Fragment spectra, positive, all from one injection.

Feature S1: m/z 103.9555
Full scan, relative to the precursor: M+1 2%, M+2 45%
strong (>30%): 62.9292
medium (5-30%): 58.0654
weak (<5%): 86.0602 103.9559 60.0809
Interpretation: Likely inorganic or metal-containing ion. Confidence 0.80. tR 1674 s. Collision energy 53.

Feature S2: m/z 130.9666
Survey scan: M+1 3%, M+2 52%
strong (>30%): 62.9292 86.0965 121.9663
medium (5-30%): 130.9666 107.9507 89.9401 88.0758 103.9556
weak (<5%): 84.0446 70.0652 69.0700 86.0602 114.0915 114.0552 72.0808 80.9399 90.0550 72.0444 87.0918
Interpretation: Reads as copper adduct ion (CuC3H4N2+). Confidence 0.96. tR 1674 s. Collision energy 53.

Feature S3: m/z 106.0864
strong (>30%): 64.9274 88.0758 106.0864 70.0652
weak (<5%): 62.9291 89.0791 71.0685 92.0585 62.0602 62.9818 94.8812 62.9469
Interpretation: Ion formula C4H12NO2+; adduct and structure open. Confidence 1.00. The spectrum may be mixed. tR 1675 s. Collision energy 53.
Peak formulas, by exact mass: 70.0652 C4H8N+ (loss of 2 H2O); 88.0758 C4H10NO+ (loss of H2O); 106.0864 C4H12NO2+ precursor

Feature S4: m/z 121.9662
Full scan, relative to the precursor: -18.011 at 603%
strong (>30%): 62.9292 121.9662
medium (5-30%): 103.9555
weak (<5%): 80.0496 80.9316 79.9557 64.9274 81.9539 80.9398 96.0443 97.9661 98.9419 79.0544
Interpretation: Likely inorganic or metal-containing ion. Confidence 0.80. tR 1678 s. Collision energy 53.

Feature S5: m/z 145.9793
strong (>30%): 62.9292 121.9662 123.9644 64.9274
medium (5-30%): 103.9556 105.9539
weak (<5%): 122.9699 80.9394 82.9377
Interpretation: Likely inorganic or metal-containing ion. Confidence 0.80. The spectrum may be mixed. tR 1678 s. Collision energy 53.

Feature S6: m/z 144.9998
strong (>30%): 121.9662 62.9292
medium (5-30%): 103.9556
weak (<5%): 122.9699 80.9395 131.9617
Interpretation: Likely inorganic or metal-containing ion. Confidence 0.80. The spectrum may be mixed. tR 1678 s. Collision energy 53.

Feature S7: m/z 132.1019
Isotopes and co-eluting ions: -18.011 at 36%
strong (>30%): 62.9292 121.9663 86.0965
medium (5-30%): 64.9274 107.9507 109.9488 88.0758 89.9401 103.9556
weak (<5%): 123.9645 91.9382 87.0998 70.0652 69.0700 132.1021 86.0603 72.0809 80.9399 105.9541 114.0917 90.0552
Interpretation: Likely formula C6H13NO2 ([M+H]+, ion C6H14NO2+). Much of the strong signal is not assigned to this ion. tR 1678 s. Collision energy 53.

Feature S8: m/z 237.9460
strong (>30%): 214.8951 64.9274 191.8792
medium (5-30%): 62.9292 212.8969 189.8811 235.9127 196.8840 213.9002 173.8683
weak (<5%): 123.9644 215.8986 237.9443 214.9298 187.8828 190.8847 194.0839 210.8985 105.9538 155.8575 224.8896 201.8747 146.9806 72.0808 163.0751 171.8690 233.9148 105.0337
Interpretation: Likely inorganic or metal-containing ion. Confidence 0.80. The spectrum may be mixed. tR 1679 s. Collision energy 53.

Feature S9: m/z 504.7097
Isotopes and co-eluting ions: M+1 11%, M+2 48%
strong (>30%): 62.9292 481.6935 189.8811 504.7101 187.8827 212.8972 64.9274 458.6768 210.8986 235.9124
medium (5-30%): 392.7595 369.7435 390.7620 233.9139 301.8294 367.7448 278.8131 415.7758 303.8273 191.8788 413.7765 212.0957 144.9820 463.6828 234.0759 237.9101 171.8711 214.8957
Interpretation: Likely inorganic or metal-containing ion. Confidence 0.80. tR 1681 s. Collision energy 53.

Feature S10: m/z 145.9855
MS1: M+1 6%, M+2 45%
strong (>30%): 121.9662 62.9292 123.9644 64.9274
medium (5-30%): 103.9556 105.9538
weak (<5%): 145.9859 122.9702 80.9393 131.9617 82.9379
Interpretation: Likely inorganic or metal-containing ion. Confidence 0.80. tR 1681 s. Collision energy 53.

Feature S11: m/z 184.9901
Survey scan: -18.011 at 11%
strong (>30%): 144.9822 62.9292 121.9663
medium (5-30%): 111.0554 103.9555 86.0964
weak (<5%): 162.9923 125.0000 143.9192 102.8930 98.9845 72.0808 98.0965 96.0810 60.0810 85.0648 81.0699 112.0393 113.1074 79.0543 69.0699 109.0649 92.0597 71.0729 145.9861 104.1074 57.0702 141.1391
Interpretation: Likely inorganic or metal-containing ion. Confidence 0.80. tR 1682 s. Collision energy 53.

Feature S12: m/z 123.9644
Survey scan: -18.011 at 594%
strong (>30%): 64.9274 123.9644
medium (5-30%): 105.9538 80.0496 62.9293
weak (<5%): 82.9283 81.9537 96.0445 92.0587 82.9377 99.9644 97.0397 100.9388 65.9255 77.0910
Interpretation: Likely inorganic or metal-containing ion. Confidence 0.80. tR 1682 s. Collision energy 53.

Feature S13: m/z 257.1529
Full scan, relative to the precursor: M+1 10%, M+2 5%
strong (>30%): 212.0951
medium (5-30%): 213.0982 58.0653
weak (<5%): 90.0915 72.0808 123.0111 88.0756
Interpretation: Precursor loses C2H7N to 212.0951. Fragments with one fitting formula: 58.0653 C3H8N+. No formula scored well. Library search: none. tR 1682 s. Collision energy 53.

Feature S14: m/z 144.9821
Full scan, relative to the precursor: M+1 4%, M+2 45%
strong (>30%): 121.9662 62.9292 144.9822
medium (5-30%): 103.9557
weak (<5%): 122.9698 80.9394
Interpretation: Likely inorganic or metal-containing ion. Confidence 0.80. tR 1685 s. Collision energy 53.

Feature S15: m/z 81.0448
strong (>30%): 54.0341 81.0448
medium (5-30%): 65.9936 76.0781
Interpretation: Likely formula C4H4N2 ([M+H]+, ion C4H5N2+). Confidence 0.77. tR 1685 s. Collision energy 53.
Structure candidates for C4H4N2 [M+H]+, most likely first: Pyrimidine, c1cncnc1, p=11%; Pyrazine, c1cnccn1, p=8%; not listed, p=81%
Peak formulas, by exact mass: 54.0341 C3H4N+ (loss of HCN); 81.0448 C4H5N2+ precursor

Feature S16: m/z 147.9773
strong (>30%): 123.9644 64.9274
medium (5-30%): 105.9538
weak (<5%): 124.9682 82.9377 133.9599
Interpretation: Likely inorganic or metal-containing ion. Confidence 0.80. The spectrum may be mixed. tR 1685 s. Collision energy 53.

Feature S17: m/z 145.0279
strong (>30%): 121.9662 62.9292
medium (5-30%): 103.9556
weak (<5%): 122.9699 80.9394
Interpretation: Likely inorganic or metal-containing ion. Confidence 0.80. The spectrum may be mixed. tR 1685 s. Collision energy 53.

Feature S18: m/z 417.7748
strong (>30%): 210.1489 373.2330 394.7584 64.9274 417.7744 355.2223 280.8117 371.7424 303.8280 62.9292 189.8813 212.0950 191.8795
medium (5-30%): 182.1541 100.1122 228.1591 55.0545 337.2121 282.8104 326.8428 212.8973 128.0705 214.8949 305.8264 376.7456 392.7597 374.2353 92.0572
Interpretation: Fragments with one fitting formula: 128.0705 C6H10NO2+, 100.1122 C6H14N+, 55.0545 C4H7+. No formula scored well. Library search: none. The spectrum may be mixed. tR 1687 s. Collision energy 53.

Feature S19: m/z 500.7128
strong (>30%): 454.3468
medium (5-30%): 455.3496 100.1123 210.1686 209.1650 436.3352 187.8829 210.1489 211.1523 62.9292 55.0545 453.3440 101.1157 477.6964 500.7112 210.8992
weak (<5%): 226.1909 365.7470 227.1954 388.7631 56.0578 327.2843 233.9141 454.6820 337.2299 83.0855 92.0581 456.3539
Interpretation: Fragments with one fitting formula: 100.1123 C6H14N+, 55.0545 C4H7+. No formula scored well. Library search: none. The spectrum may be mixed. tR 1687 s. Collision energy 53.

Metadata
Instrument: Thermo Q Exactive Orbitrap
Run details: run type: pooled QC; method: MS/MS positive mode; chromatography: HILIC; SeQuant ZIC-pHILIC (150 x 4.2 mm, 5 um); material: Cultured cells
Data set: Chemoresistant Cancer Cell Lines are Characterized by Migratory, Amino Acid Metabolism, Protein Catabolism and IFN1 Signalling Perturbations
